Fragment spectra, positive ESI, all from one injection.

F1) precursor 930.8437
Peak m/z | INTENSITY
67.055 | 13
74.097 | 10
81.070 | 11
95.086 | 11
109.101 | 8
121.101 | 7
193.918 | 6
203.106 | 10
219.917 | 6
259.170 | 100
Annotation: By mass alone: 121.101 C9H13+, 109.101 C8H13+, 95.086 C7H11+, 81.070 C6H9+, 74.097 C4H12N+, 67.055 C5H7+. tR 7.5 min.

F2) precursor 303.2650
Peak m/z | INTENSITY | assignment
69.070 | 6 | C5H9+
90.977 | 16 | 
111.117 | 24 | C8H15+
120.102 | 5 | C5H14NO2+
127.112 | 6 | C8H15O+
184.170 | 100 | C11H22NO+
185.173 | 13 | 
199.169 | 5 | C12H23O2+
303.264 | 13 | C16H35N2O3+ (precursor)
Annotation: Ion C16H35N2O3+, likely [M]+ of C16H35N2O3; structure open. tR 2.8 min.
Structure candidates for C16H35N2O3 [M]+, most likely first: CCCCCCCC(=O)NCCC[N+](C)(C)CC(O)CO (0.51); not listed (0.49)

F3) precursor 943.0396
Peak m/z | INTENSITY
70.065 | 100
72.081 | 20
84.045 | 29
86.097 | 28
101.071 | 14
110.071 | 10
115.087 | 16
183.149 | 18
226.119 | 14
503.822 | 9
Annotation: By mass alone: 115.087 C5H11N2O+, 110.071 C5H8N3+, 101.071 C4H9N2O+, 86.097 C5H12N+, 84.045 C4H6NO+, 72.081 C4H10N+, 70.065 C4H8N+. Possible markers: 86.097 (leucine or isoleucine immonium), 84.045 (glutamate or glutamine fragment), 70.065 (proline immonium). tR 4.1 min.

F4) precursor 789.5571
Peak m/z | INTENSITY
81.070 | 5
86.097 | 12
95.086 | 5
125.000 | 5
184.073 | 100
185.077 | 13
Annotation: By mass alone: 95.086 C7H11+, 86.097 C5H12N+. tR 8.2 min.

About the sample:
Species: Homo sapiens
Mass spectrometer: Q Exactive
Study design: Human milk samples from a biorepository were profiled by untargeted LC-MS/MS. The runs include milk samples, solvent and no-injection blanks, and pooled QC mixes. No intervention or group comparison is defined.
Sample metadata: material: human milk
